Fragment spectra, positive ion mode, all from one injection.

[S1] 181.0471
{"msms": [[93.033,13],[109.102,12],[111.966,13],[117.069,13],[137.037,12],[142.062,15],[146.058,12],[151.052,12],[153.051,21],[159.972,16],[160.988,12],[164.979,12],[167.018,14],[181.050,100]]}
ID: Tentative composition C9H9O4+. A better scan would help confirm this. Some main peaks are unassigned, so the spectrum may be mixed. Observed at 3.0 min.

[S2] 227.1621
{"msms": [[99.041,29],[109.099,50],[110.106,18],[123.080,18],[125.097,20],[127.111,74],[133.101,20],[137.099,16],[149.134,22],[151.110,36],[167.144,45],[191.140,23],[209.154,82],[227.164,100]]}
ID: Tentative composition C13H23O3+. (p = 0.52). Observed at 3.0 min.
Peak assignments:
- 109.099: C8H13+ loss of C5H10O3
- 123.080: C8H11O+ loss of C5H12O2
- 125.097: C8H13O+ loss of C5H10O2
- 127.111: C8H15O+ loss of C5H8O2
- 133.101: C10H13+ loss of C3H10O3
- 149.134: C11H17+ loss of C2H6O3
- 151.110: C10H15O+ loss of C3H8O2
- 167.144: C11H19O+ loss of C2H4O2
- 209.154: C13H21O2+ loss of H2O
- 227.164: C13H23O3+ (precursor)

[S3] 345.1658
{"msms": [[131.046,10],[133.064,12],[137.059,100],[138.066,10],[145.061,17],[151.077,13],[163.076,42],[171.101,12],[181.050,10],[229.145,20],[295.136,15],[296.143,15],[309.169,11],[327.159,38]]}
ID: The ion is C20H25O5+. A better scan would help confirm this. (p = 0.92). Observed at 3.0 min.
Peak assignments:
- 133.064: C9H9O+
- 137.059: C8H9O2+
- 151.077: C9H11O2+ loss of C11H14O3
- 163.076: C10H11O2+ loss of C10H14O3
- 171.101: C9H15O3+ loss of C11H10O2
- 181.050: C9H9O4+ loss of C11H16O
- 229.145: C12H21O4+ loss of C8H4O
- 295.136: C19H19O3+ loss of CH6O2
- 327.159: C20H23O4+ loss of H2O
Candidates, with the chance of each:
- Secoisolariciresinol, COc1cc(CC(CO)C(CO)Cc2ccc(O)c(OC)c2)ccc1O as [M+H-H2O]+: 0.29
- 3,4-Divanillyltetrahydrofuran, COc1cc(CC2COCC2Cc2ccc(O)c(OC)c2)ccc1O as [M+H]+: 0.10
- something else: 0.61

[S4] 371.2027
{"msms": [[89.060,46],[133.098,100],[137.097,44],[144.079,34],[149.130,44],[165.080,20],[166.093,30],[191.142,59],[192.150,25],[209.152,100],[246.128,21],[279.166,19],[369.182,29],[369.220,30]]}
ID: Tentative composition C19H31O7+. A better scan would help confirm this. Some main peaks are unassigned, so the spectrum may be mixed. Observed at 3.1 min.

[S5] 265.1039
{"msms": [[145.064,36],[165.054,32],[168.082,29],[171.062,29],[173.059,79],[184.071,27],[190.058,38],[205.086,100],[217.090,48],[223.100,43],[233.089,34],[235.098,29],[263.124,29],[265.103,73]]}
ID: The ion is C14H17O5+. A better scan would help confirm this. Observed at 3.1 min.

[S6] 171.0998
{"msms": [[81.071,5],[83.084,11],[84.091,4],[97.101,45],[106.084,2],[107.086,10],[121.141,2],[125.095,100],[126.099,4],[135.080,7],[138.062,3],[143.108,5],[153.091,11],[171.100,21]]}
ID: The ion is C9H15O3+. A better scan would help confirm this. (p = 0.91). Observed at 3.2 min.
Peak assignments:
- 81.071: C6H9+ loss of C3H6O3
- 83.084: C6H11+ loss of C3H4O3
- 97.101: C7H13+ loss of C2H2O3
- 107.086: C8H11+ loss of CH2O2 + H2O
- 125.095: C8H13O+ loss of CH2O2
- 135.080: C9H11O+ loss of 2 H2O
- 143.108: C8H15O2+ loss of CO
- 153.091: C9H13O2+ loss of H2O
- 171.100: C9H15O3+ (precursor)
Candidates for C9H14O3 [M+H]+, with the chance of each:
- 3-butyl-3-methyloxolane-2,5-dione, CCCCC1(C)CC(=O)OC1=O: 0.04
- 3,3,4,4-tetramethyloxane-2,6-dione, CC1(C)CC(=O)OC(=O)C1(C)C: 0.04
- 3-methyl-3-propyloxane-2,6-dione, CCCC1(C)CCC(=O)OC1=O: 0.03
- something else: 0.89

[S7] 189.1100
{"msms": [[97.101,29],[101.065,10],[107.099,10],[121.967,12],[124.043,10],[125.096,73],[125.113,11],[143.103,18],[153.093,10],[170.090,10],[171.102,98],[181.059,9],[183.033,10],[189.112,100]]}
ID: [M+H]+ of C9H16O4; best candidate, uncertain: Azelaic acid, O=C(O)CCCCCCCC(=O)O. A better scan would help confirm this. (p = 0.64). Observed at 3.2 min.
Peak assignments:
- 97.101: C7H13+ loss of C2H4O4
- 125.096: C8H13O+ loss of CH2O2 + H2O
- 171.102: C9H15O3+ loss of H2O
- 189.112: C9H17O4+ (precursor)
Candidates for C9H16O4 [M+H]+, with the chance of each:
- Azelaic acid, O=C(O)CCCCCCCC(=O)O: 0.64
- something else: 0.36

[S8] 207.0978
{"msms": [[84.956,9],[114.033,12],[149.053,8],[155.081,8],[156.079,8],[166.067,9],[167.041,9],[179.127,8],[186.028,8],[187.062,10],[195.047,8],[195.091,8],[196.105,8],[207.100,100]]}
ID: The ion is C10H16NaO3+. This ion alone may not settle the call. Observed at 3.3 min.

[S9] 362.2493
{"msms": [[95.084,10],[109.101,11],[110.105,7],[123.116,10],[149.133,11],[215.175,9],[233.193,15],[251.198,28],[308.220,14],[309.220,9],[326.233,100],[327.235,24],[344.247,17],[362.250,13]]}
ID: Tentative composition C18H36NO6+. (p = 0.76). Observed at 3.3 min.
Peak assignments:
- 95.084: C7H11+
- 109.101: C8H13+
- 123.116: C9H15+
- 149.133: C11H17+
- 251.198: C16H27O2+ loss of C2H9NO4
- 308.220: C18H30NO3+ loss of 3 H2O
- 326.233: C18H32NO4+ loss of 2 H2O
- 362.250: C18H36NO6+ (precursor)

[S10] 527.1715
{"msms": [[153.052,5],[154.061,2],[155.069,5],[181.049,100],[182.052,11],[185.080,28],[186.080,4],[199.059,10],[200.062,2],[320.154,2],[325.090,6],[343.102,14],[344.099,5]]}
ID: Tentatively COc1cc(C(=O)OCC2OC(Oc3cc(OC)c(OC)c(OC)c3)C(O)C(O)C2O)cc(OC)c1O or a related isomer (C24H30O13, [M+H]+). (p = 0.53). Observed at 3.3 min.
Peak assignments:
- 155.069: C8H11O3+
- 181.049: C9H9O4+
- 185.080: C9H13O4+
- 199.059: C9H11O5+
- 325.090: C15H17O8+
- 343.102: C15H19O9+ loss of C9H12O4
Candidates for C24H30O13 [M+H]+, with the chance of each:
- COc1cc(C(=O)OCC2OC(Oc3cc(OC)c(OC)c(OC)c3)C(O)C(O)C2O)cc(OC)c1O: 0.12
- COc1cc(OC)c(OC2OC(COC(=O)c3cc(OC)c(O)c(OC)c3)C(O)C(O)C2O)c(OC)c1 (in silico): 0.04
- something else: 0.84

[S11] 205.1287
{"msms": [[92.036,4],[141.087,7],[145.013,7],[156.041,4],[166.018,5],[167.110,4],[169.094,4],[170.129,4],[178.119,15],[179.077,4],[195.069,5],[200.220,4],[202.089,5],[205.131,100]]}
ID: Tentative composition C10H18N2NaO+. This ion alone may not settle the call. Observed at 3.3 min.

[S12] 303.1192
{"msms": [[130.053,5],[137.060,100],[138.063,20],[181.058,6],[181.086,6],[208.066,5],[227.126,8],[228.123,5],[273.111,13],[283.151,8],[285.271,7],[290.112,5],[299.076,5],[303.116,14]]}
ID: Tentative composition C17H19O5+. A better scan would help confirm this. (p = 0.72). Observed at 3.5 min.
Peak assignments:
- 137.060: C8H9O2+ loss of C9H10O3
- 181.086: C10H13O3+ loss of C7H6O2
- 273.111: C16H17O4+ loss of CH2O

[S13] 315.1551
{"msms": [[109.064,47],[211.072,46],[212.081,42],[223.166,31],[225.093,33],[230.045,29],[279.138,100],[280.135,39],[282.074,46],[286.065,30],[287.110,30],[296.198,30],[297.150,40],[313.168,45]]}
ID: Tentative composition C19H23O4+. A better scan would help confirm this. Some main peaks are unassigned, so the spectrum may be mixed. Observed at 3.5 min.

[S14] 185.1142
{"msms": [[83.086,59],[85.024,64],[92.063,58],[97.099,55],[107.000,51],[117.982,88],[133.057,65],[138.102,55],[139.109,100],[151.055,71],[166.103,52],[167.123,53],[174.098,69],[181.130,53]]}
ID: Tentative composition C10H17O3+. A better scan would help confirm this. Some main peaks are unassigned, so the spectrum may be mixed. Observed at 3.6 min.

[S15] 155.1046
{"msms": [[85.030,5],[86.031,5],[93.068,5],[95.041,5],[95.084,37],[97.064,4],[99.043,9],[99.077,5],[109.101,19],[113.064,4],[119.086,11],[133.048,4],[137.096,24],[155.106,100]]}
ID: C9H15O2+; most likely C9H14O2 as [M+H]+. No structure assigned. A better scan would help confirm this. (p = 0.75). Observed at 3.6 min.
Peak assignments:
- 85.030: C4H5O2+ loss of C5H10
- 95.084: C7H11+ loss of C2H4O2
- 97.064: C6H9O+ loss of C3H6O
- 99.043: C5H7O2+ loss of C4H8
- 109.101: C8H13+ loss of CH2O2
- 119.086: C9H11+ loss of 2 H2O
- 137.096: C9H13O+ loss of H2O
- 155.106: C9H15O2+ (precursor)
Candidates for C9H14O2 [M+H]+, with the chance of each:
- 5-pent-1-enyloxolan-2-one, CCCC=CC1CCC(=O)O1: 0.11
- 5-(3-methylbut-1-enyl)oxolan-2-one, CC(C)C=CC1CCC(=O)O1: 0.03
- something else: 0.86

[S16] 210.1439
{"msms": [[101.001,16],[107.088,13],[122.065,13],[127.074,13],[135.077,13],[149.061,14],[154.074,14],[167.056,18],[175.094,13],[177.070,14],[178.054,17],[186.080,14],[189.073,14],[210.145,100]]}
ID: Tentative composition C10H21NNaO2+. This ion alone may not settle the call. Some main peaks are unassigned, so the spectrum may be mixed. Observed at 3.7 min.

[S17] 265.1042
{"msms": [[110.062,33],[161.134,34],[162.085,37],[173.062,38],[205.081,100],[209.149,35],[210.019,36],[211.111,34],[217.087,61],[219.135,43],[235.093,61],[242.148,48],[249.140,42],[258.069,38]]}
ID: The ion is C14H17O5+. A better scan would help confirm this. Some main peaks are unassigned, so the spectrum may be mixed. Observed at 3.7 min.

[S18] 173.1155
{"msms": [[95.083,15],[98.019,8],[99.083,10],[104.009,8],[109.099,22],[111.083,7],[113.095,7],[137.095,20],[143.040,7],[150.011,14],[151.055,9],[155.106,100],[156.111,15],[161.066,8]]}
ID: Tentative composition C9H17O3+. (p = 0.79). Observed at 3.8 min.
Peak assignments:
- 109.099: C8H13+ loss of CH2O2 + H2O
- 113.095: C7H13O+ loss of C2H4O2
- 137.095: C9H13O+ loss of 2 H2O
- 155.106: C9H15O2+ loss of H2O

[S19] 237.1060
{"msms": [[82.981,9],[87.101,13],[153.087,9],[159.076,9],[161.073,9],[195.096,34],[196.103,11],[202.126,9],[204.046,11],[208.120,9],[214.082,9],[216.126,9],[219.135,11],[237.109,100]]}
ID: Tentative composition C11H18NaO4+. This ion alone may not settle the call. Observed at 3.8 min.

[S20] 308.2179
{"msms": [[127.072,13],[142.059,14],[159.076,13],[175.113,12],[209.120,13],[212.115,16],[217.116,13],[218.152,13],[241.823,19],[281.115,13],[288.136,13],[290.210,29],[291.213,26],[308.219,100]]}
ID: Tentative composition C18H30NO3+. A better scan would help confirm this. Some main peaks are unassigned, so the spectrum may be mixed. Observed at 3.8 min.

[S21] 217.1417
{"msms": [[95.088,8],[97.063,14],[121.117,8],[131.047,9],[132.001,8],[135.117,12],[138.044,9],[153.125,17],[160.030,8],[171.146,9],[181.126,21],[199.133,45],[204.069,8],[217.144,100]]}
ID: Tentative composition C11H21O4+. Observed at 4.0 min.

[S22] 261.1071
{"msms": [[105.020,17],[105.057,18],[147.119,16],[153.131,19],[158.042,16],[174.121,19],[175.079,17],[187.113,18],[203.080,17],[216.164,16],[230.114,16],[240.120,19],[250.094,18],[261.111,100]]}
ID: Tentative composition C13H18NaO4+. This ion alone may not settle the call. Some main peaks are unassigned, so the spectrum may be mixed. Observed at 4.0 min.

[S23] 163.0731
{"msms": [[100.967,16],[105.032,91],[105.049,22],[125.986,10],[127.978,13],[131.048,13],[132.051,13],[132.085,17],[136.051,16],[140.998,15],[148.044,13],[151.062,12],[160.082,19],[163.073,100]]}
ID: The ion is C10H11O2+. A better scan would help confirm this. Observed at 4.1 min.

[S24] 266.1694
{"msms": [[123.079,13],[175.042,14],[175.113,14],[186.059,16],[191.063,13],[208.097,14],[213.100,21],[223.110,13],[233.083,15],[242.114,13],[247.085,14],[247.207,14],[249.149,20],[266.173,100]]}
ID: The ion is C13H25NNaO3+. This ion alone may not settle the call. Observed at 4.1 min.

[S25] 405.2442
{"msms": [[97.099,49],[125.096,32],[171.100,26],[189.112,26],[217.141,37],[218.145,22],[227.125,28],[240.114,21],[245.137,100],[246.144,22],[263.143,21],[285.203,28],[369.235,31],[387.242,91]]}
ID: The ion is C20H37O8+. A better scan would help confirm this. Some main peaks are unassigned, so the spectrum may be mixed. Observed at 4.2 min.

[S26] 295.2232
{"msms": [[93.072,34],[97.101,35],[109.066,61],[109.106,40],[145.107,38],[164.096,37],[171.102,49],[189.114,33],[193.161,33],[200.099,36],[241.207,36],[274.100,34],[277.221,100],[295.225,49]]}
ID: Tentative composition C18H31O3+. A better scan would help confirm this. Some main peaks are unassigned, so the spectrum may be mixed. Observed at 4.2 min.

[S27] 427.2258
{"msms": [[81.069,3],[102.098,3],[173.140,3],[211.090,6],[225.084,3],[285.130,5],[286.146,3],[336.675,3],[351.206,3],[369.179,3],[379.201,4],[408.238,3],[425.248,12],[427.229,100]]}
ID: The ion is C20H36NaO8+. This ion alone may not settle the call. Observed at 4.2 min.

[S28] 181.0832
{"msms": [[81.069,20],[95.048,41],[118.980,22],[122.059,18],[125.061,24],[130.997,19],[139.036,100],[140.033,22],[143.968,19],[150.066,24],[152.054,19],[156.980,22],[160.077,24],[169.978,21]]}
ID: The ion is C10H13O3+. A better scan would help confirm this. Some main peaks are unassigned, so the spectrum may be mixed. Observed at 4.3 min.

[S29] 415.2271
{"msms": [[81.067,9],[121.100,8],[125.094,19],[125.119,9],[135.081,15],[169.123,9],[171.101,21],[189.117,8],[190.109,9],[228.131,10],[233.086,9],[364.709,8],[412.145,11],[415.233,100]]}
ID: Tentative composition C21H35O8+. This ion alone may not settle the call. Observed at 4.3 min.

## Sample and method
Sample origin: Homo sapiens
Mass spectrometer: maXis
Material: hand skin swab
Method: maXis Impact, ESI positive
Time: 4 months after first collection (Time2)
Extract: ethanol-water (1:1)
Data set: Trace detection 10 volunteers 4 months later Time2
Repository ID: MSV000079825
